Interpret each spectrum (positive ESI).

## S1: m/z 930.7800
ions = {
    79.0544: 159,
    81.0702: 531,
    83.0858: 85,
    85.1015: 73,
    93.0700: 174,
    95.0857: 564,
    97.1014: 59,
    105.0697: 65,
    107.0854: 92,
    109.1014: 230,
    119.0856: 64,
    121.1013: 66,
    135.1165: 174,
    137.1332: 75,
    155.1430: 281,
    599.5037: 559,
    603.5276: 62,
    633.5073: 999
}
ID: Tentative composition C57H104NO8+. RT = 1256 s.
Fragment ions: m/z 79.0544 C6H7+ | m/z 81.0702 C6H9+ | m/z 83.0858 C6H11+ | m/z 85.1015 C6H13+ | m/z 93.0700 C7H9+ | m/z 95.0857 C7H11+ | m/z 97.1014 C7H13+ | m/z 105.0697 C8H9+ | m/z 107.0854 C8H11+ | m/z 109.1014 C8H13+ | m/z 119.0856 C9H11+ | m/z 121.1013 C9H13+ | m/z 135.1165 C10H15+ | m/z 137.1332 C10H17+ | m/z 155.1430 C10H19O+ | m/z 599.5037 C39H67O4+ | m/z 633.5073 C39H69O6+

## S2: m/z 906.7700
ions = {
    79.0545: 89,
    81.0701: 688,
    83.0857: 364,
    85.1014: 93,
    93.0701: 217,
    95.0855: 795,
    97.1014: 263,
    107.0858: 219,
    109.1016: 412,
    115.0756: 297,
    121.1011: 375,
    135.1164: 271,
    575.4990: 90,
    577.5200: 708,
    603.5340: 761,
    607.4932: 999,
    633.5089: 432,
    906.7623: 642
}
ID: Small ions: 121.1011 C9H13+, 109.1016 C8H13+, 107.0858 C8H11+, 97.1014 C7H13+, 95.0855 C7H11+, 93.0701 C7H9+, 85.1014 C6H13+, 83.0857 C6H11+, 81.0701 C6H9+, 79.0545 C6H7+. RT = 1258 s

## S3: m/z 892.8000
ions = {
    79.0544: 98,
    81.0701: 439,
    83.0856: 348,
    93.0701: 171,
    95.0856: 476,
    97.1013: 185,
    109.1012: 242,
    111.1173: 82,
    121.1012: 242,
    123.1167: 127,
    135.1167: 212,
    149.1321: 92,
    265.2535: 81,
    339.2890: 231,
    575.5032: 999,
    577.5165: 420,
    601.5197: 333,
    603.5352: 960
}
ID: Tentative composition C55H106NO7+. RT = 1258 s.
Fragment ions: m/z 79.0544 C6H7+ | m/z 81.0701 C6H9+ | m/z 83.0856 C6H11+ | m/z 93.0701 C7H9+ | m/z 95.0856 C7H11+ | m/z 97.1013 C7H13+ | m/z 109.1012 C8H13+ | m/z 111.1173 C8H15+ | m/z 121.1012 C9H13+ | m/z 123.1167 C9H15+ | m/z 135.1167 C10H15+ | m/z 149.1321 C11H17+ | m/z 265.2535 C18H33O+ | m/z 339.2890 C21H39O3+ | m/z 575.5032 C37H67O4+ | m/z 577.5165 C37H69O4+ | m/z 603.5352 C39H71O4+

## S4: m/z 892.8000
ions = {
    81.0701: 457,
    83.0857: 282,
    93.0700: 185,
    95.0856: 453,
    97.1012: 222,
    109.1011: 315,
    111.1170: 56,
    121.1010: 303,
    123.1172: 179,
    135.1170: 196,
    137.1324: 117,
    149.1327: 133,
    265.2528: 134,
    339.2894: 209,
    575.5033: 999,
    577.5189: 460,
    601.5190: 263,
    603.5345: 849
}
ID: Tentative composition C55H106NO7+. RT = 1258 s.
Fragment ions: m/z 81.0701 C6H9+ | m/z 83.0857 C6H11+ | m/z 93.0700 C7H9+ | m/z 95.0856 C7H11+ | m/z 97.1012 C7H13+ | m/z 109.1011 C8H13+ | m/z 111.1170 C8H15+ | m/z 121.1010 C9H13+ | m/z 123.1172 C9H15+ | m/z 135.1170 C10H15+ | m/z 137.1324 C10H17+ | m/z 149.1327 C11H17+ | m/z 265.2528 C18H33O+ | m/z 339.2894 C21H39O3+ | m/z 575.5033 C37H67O4+ | m/z 577.5189 C37H69O4+ | m/z 603.5345 C39H71O4+

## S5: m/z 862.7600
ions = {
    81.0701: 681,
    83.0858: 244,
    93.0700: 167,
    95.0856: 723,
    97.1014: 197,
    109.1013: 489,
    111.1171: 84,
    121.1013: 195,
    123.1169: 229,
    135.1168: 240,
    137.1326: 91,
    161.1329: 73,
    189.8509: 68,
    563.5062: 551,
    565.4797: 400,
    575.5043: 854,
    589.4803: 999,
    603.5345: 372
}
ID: Small ions: 161.1329 C12H17+, 137.1326 C10H17+, 135.1168 C10H15+, 123.1169 C9H15+, 121.1013 C9H13+, 111.1171 C8H15+, 109.1013 C8H13+, 97.1014 C7H13+, 95.0856 C7H11+, 93.0700 C7H9+, 83.0858 C6H11+, 81.0701 C6H9+. RT = 1259 s

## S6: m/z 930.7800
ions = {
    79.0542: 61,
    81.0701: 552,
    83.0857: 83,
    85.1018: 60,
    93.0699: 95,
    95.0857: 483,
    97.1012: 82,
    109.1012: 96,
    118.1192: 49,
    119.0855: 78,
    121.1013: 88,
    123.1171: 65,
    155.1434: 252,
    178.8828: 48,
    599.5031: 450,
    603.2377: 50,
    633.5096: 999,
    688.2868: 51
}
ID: Tentative composition C57H104NO8+. RT = 1259 s.
Fragment ions: m/z 79.0542 C6H7+ | m/z 81.0701 C6H9+ | m/z 83.0857 C6H11+ | m/z 85.1018 C6H13+ | m/z 93.0699 C7H9+ | m/z 95.0857 C7H11+ | m/z 97.1012 C7H13+ | m/z 109.1012 C8H13+ | m/z 119.0855 C9H11+ | m/z 121.1013 C9H13+ | m/z 123.1171 C9H15+ | m/z 155.1434 C10H19O+ | m/z 599.5031 C39H67O4+ | m/z 633.5096 C39H69O6+

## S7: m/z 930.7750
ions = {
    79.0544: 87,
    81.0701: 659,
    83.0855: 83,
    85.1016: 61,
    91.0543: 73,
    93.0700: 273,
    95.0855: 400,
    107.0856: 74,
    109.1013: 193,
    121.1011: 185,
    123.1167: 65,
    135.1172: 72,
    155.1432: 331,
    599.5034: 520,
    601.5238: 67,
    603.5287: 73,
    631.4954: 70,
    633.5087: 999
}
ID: Tentative composition C57H104NO8+. RT = 1259 s.
Fragment ions: m/z 79.0544 C6H7+ | m/z 81.0701 C6H9+ | m/z 83.0855 C6H11+ | m/z 85.1016 C6H13+ | m/z 91.0543 C7H7+ | m/z 93.0700 C7H9+ | m/z 95.0855 C7H11+ | m/z 107.0856 C8H11+ | m/z 109.1013 C8H13+ | m/z 121.1011 C9H13+ | m/z 123.1167 C9H15+ | m/z 135.1172 C10H15+ | m/z 155.1432 C10H19O+ | m/z 599.5034 C39H67O4+ | m/z 601.5238 C39H69O4+ | m/z 631.4954 C39H67O6+ | m/z 633.5087 C39H69O6+

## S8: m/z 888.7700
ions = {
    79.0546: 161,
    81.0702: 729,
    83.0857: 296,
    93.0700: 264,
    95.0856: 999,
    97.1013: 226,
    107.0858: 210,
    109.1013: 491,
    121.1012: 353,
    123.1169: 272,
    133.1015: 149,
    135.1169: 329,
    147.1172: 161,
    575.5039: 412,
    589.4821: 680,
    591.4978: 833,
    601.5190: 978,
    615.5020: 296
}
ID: Tentative composition C55H102NO7+. RT = 1260 s.
Fragment ions: m/z 79.0546 C6H7+ | m/z 81.0702 C6H9+ | m/z 83.0857 C6H11+ | m/z 93.0700 C7H9+ | m/z 95.0856 C7H11+ | m/z 97.1013 C7H13+ | m/z 107.0858 C8H11+ | m/z 109.1013 C8H13+ | m/z 121.1012 C9H13+ | m/z 123.1169 C9H15+ | m/z 133.1015 C10H13+ | m/z 135.1169 C10H15+ | m/z 147.1172 C11H15+ | m/z 575.5039 C37H67O4+ | m/z 589.4821 C37H65O5+ | m/z 591.4978 C37H67O5+ | m/z 601.5190 C39H69O4+ | m/z 615.5020 C39H67O5+

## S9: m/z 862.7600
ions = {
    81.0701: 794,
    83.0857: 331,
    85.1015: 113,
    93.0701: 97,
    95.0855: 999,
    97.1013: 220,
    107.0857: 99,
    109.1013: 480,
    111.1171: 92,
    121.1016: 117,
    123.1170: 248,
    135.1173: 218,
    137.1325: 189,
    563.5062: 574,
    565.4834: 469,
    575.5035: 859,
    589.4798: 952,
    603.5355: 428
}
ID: Small ions: 137.1325 C10H17+, 135.1173 C10H15+, 123.1170 C9H15+, 121.1016 C9H13+, 111.1171 C8H15+, 109.1013 C8H13+, 107.0857 C8H11+, 97.1013 C7H13+, 95.0855 C7H11+, 93.0701 C7H9+, 85.1015 C6H13+, 83.0857 C6H11+, 81.0701 C6H9+. RT = 1260 s

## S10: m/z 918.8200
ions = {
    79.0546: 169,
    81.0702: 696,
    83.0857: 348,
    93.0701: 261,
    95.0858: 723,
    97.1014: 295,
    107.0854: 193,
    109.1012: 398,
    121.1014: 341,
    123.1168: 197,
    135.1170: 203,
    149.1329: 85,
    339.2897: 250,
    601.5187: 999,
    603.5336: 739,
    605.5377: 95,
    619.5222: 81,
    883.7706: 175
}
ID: Small ions: 149.1329 C11H17+, 135.1170 C10H15+, 123.1168 C9H15+, 121.1014 C9H13+, 109.1012 C8H13+, 107.0854 C8H11+, 97.1014 C7H13+, 95.0858 C7H11+, 93.0701 C7H9+, 83.0857 C6H11+, 81.0702 C6H9+, 79.0546 C6H7+. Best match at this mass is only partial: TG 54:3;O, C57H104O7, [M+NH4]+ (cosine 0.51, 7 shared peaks). RT = 1260 s

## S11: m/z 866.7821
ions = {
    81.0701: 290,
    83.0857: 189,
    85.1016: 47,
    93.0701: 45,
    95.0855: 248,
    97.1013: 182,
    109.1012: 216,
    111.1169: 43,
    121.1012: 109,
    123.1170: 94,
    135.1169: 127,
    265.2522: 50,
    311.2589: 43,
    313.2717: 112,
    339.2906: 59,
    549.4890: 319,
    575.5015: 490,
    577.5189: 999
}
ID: Tentative composition C53H104NO7+. This ion alone may not settle the call. RT = 1260 s.
Fragment ions: m/z 81.0701 C6H9+ | m/z 83.0857 C6H11+ | m/z 85.1016 C6H13+ | m/z 93.0701 C7H9+ | m/z 95.0855 C7H11+ | m/z 97.1013 C7H13+ | m/z 109.1012 C8H13+ | m/z 111.1169 C8H15+ | m/z 121.1012 C9H13+ | m/z 123.1170 C9H15+ | m/z 135.1169 C10H15+ | m/z 265.2522 C18H33O+ | m/z 311.2589 C19H35O3+ | m/z 313.2717 C19H37O3+ | m/z 339.2906 C21H39O3+ | m/z 549.4890 C35H65O4+ | m/z 577.5189 C37H69O4+

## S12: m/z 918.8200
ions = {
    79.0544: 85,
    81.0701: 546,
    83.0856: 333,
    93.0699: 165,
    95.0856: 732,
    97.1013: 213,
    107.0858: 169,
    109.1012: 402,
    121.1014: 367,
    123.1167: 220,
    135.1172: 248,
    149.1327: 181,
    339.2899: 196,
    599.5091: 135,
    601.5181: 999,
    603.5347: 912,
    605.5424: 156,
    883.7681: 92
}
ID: Small ions: 149.1327 C11H17+, 135.1172 C10H15+, 123.1167 C9H15+, 121.1014 C9H13+, 109.1012 C8H13+, 107.0858 C8H11+, 97.1013 C7H13+, 95.0856 C7H11+, 93.0699 C7H9+, 83.0856 C6H11+, 81.0701 C6H9+, 79.0544 C6H7+. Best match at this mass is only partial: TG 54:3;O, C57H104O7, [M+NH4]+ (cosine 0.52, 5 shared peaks). RT = 1261 s

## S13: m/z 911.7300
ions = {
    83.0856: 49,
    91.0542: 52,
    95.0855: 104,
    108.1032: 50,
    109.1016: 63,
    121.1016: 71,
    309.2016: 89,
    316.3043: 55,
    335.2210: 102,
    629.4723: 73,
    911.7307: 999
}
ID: Ion C52H99N2O10+, likely [M+NH4]+ of C52H95NO10; structure open. RT = 1261 s.
Structure candidates for C52H95NO10 [M+NH4]+, most likely first: CCCCCCCC=CCCCCCCCC(=O)OCCCCCC=CCCCCCCCC(=O)NC(COC1OC(CO)C(O)C(O)C1O)C(O)C=CCCCCCCCCC, p=0.27 | CCCCCCCCC=CCCCCCCCC(=O)OCCCCC=CCCCCCCCC(=O)NC(COC1OC(CO)C(O)C(O)C1O)C(O)C=CCCCCCCCCC, p=0.06 | CCCCCCCCCC=CC(O)C(COC1OC(CO)C(O)C(O)C1O)NC(=O)CCCCCCCCC=CC=CCCCCCOC(=O)CCCCCCCCCCCCC, p=0.04 | CCCCC=CCCCCCCC(O)C(=O)NC(COC1OC(CO)C(O)C(O)C1OC(=O)CCCCCC=CCCCCCCCC)C(O)C=CCCCCCCCCCCC, p=0.03 | other, p=0.60
Fragment ions: m/z 83.0856 C6H11+ | m/z 91.0542 C7H7+ | m/z 95.0855 C7H11+ | m/z 109.1016 C8H13+ | m/z 121.1016 C9H13+ | m/z 309.2016 C13H29N2O6+ | m/z 335.2210 C20H31O4+ | m/z 629.4723 C34H65N2O8+ | m/z 911.7307 C52H99N2O10+ precursor

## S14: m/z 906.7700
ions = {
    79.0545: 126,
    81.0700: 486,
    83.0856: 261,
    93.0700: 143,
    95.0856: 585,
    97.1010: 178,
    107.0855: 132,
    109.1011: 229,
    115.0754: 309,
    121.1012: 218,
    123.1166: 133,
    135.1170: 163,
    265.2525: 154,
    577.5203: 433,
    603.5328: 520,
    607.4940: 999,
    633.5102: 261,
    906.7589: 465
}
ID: Tentative composition C55H104NO8+. RT = 1263 s.
Fragment ions: m/z 79.0545 C6H7+ | m/z 81.0700 C6H9+ | m/z 83.0856 C6H11+ | m/z 93.0700 C7H9+ | m/z 95.0856 C7H11+ | m/z 97.1010 C7H13+ | m/z 107.0855 C8H11+ | m/z 109.1011 C8H13+ | m/z 115.0754 C6H11O2+ | m/z 121.1012 C9H13+ | m/z 123.1166 C9H15+ | m/z 135.1170 C10H15+ | m/z 265.2525 C18H33O+ | m/z 577.5203 C37H69O4+ | m/z 603.5328 C39H71O4+ | m/z 607.4940 C37H67O6+ | m/z 633.5102 C39H69O6+

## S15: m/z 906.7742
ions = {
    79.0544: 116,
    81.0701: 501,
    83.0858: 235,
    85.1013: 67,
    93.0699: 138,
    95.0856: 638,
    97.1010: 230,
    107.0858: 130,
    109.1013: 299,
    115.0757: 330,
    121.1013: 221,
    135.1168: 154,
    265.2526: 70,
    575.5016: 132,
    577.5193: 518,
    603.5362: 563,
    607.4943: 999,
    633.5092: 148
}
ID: Tentative composition C55H104NO8+. RT = 1264 s.
Fragment ions: m/z 79.0544 C6H7+ | m/z 81.0701 C6H9+ | m/z 83.0858 C6H11+ | m/z 85.1013 C6H13+ | m/z 93.0699 C7H9+ | m/z 95.0856 C7H11+ | m/z 97.1010 C7H13+ | m/z 107.0858 C8H11+ | m/z 109.1013 C8H13+ | m/z 115.0757 C6H11O2+ | m/z 121.1013 C9H13+ | m/z 135.1168 C10H15+ | m/z 265.2526 C18H33O+ | m/z 575.5016 C37H67O4+ | m/z 577.5193 C37H69O4+ | m/z 603.5362 C39H71O4+ | m/z 607.4943 C37H67O6+ | m/z 633.5092 C39H69O6+

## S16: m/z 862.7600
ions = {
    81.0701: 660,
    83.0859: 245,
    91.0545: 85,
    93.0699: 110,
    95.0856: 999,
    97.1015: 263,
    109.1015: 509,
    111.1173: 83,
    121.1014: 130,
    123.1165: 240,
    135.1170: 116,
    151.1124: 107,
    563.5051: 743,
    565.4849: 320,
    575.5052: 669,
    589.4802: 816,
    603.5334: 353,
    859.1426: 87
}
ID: Small ions: 135.1170 C10H15+, 123.1165 C9H15+, 121.1014 C9H13+, 111.1173 C8H15+, 109.1015 C8H13+, 97.1015 C7H13+, 95.0856 C7H11+, 93.0699 C7H9+, 91.0545 C7H7+, 83.0859 C6H11+, 81.0701 C6H9+. RT = 1264 s

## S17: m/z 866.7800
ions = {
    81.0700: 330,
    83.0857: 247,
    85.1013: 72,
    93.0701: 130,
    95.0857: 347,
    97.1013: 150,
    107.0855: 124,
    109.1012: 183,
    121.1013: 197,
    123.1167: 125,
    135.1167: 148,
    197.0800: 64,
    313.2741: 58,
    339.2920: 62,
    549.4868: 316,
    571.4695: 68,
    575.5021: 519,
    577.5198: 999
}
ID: Tentative composition C53H104NO7+. RT = 1264 s.
Fragment ions: m/z 81.0700 C6H9+ | m/z 83.0857 C6H11+ | m/z 85.1013 C6H13+ | m/z 93.0701 C7H9+ | m/z 95.0857 C7H11+ | m/z 97.1013 C7H13+ | m/z 107.0855 C8H11+ | m/z 109.1012 C8H13+ | m/z 121.1013 C9H13+ | m/z 123.1167 C9H15+ | m/z 135.1167 C10H15+ | m/z 197.0800 C10H13O4+ | m/z 313.2741 C19H37O3+ | m/z 549.4868 C35H65O4+ | m/z 577.5198 C37H69O4+

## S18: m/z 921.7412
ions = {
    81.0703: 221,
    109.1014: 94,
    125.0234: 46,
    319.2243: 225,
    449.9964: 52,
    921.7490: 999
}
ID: Tentative composition C57H100NaO7+. RT = 1265 s

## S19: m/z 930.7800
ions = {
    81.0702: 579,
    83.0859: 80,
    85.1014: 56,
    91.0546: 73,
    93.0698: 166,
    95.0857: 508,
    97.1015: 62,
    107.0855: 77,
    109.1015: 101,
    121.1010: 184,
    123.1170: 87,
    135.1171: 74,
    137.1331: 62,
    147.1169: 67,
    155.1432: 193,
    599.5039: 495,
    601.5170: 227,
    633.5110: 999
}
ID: Tentative composition C57H104NO8+. RT = 1265 s.
Fragment ions: m/z 81.0702 C6H9+ | m/z 83.0859 C6H11+ | m/z 85.1014 C6H13+ | m/z 91.0546 C7H7+ | m/z 93.0698 C7H9+ | m/z 95.0857 C7H11+ | m/z 97.1015 C7H13+ | m/z 107.0855 C8H11+ | m/z 109.1015 C8H13+ | m/z 121.1010 C9H13+ | m/z 123.1170 C9H15+ | m/z 135.1171 C10H15+ | m/z 137.1331 C10H17+ | m/z 147.1169 C11H15+ | m/z 155.1432 C10H19O+ | m/z 599.5039 C39H67O4+ | m/z 601.5170 C39H69O4+ | m/z 633.5110 C39H69O6+

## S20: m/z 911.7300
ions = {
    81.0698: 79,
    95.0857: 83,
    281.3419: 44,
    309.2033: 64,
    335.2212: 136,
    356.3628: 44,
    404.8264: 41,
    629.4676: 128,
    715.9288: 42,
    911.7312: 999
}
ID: Tentative composition C52H99N2O10+. RT = 1265 s.
Fragment ions: m/z 81.0698 C6H9+ | m/z 95.0857 C7H11+ | m/z 309.2033 C13H29N2O6+ | m/z 335.2212 C20H31O4+ | m/z 629.4676 C35H65O9+ | m/z 911.7312 C52H99N2O10+ precursor

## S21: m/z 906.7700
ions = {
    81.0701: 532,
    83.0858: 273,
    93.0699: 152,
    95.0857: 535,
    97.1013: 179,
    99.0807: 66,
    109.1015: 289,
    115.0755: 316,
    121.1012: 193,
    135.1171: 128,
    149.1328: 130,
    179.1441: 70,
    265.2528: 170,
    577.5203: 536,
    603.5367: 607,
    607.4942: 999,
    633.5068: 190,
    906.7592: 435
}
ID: Tentative composition C55H104NO8+. RT = 1266 s.
Fragment ions: m/z 81.0701 C6H9+ | m/z 83.0858 C6H11+ | m/z 93.0699 C7H9+ | m/z 95.0857 C7H11+ | m/z 97.1013 C7H13+ | m/z 99.0807 C6H11O+ | m/z 109.1015 C8H13+ | m/z 115.0755 C6H11O2+ | m/z 121.1012 C9H13+ | m/z 135.1171 C10H15+ | m/z 149.1328 C11H17+ | m/z 179.1441 C12H19O+ | m/z 265.2528 C18H33O+ | m/z 577.5203 C37H69O4+ | m/z 603.5367 C39H71O4+ | m/z 607.4942 C37H67O6+ | m/z 633.5068 C39H69O6+

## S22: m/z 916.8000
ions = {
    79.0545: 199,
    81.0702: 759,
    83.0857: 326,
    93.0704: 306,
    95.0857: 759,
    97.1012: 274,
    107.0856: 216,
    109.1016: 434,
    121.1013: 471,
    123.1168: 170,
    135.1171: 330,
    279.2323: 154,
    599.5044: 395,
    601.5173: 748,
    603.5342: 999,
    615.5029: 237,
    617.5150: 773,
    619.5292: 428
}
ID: Tentative composition C57H106NO7+. RT = 1267 s.
Fragment ions: m/z 79.0545 C6H7+ | m/z 81.0702 C6H9+ | m/z 83.0857 C6H11+ | m/z 93.0704 C7H9+ | m/z 95.0857 C7H11+ | m/z 97.1012 C7H13+ | m/z 107.0856 C8H11+ | m/z 109.1016 C8H13+ | m/z 121.1013 C9H13+ | m/z 123.1168 C9H15+ | m/z 135.1171 C10H15+ | m/z 279.2323 C18H31O2+ | m/z 599.5044 C39H67O4+ | m/z 601.5173 C39H69O4+ | m/z 603.5342 C39H71O4+ | m/z 615.5029 C39H67O5+ | m/z 617.5150 C39H69O5+ | m/z 619.5292 C39H71O5+

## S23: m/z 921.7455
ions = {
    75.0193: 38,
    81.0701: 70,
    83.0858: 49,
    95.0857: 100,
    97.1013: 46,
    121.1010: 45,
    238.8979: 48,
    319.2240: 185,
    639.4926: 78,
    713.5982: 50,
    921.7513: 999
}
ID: Tentative composition C57H102NaO7+. RT = 1267 s.
Fragment ions: m/z 81.0701 C6H9+ | m/z 83.0858 C6H11+ | m/z 95.0857 C7H11+ | m/z 97.1013 C7H13+ | m/z 121.1010 C9H13+ | m/z 319.2240 C18H32NaO3+ | m/z 639.4926 C39H68NaO5+ | m/z 921.7513 C57H102NaO7+ precursor

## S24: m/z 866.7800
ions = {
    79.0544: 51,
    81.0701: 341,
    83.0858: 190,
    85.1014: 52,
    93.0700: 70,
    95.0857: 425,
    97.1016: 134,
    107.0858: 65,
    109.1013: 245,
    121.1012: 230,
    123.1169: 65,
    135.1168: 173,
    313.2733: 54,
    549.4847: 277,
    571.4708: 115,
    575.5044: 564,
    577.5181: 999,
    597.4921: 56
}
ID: Tentative composition C53H104NO7+. RT = 1268 s.
Fragment ions: m/z 79.0544 C6H7+ | m/z 81.0701 C6H9+ | m/z 83.0858 C6H11+ | m/z 85.1014 C6H13+ | m/z 93.0700 C7H9+ | m/z 95.0857 C7H11+ | m/z 97.1016 C7H13+ | m/z 107.0858 C8H11+ | m/z 109.1013 C8H13+ | m/z 121.1012 C9H13+ | m/z 123.1169 C9H15+ | m/z 135.1168 C10H15+ | m/z 313.2733 C19H37O3+ | m/z 549.4847 C35H65O4+ | m/z 577.5181 C37H69O4+

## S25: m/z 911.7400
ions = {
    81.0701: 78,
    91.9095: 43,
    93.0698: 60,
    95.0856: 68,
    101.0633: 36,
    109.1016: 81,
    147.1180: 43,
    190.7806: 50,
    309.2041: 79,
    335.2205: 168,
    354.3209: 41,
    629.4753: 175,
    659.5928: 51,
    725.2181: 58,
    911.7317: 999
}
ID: Small ions: 147.1180 C11H15+, 109.1016 C8H13+, 95.0856 C7H11+, 93.0698 C7H9+, 81.0701 C6H9+. RT = 1269 s

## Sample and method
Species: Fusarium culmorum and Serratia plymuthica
Mass spectrometer: Q-Exactive
Preparation in this study: Extracts from PDA agar plates; untargeted LC-MS/MS on a Q-Exactive.
Treatment: co-culture interaction zone
Medium: PDA agar
Project: Fusarium - Serratia Interaction
Tags: Fusarium, Serratia, Microbial Interaction, Non-targted Metabolomics
Repository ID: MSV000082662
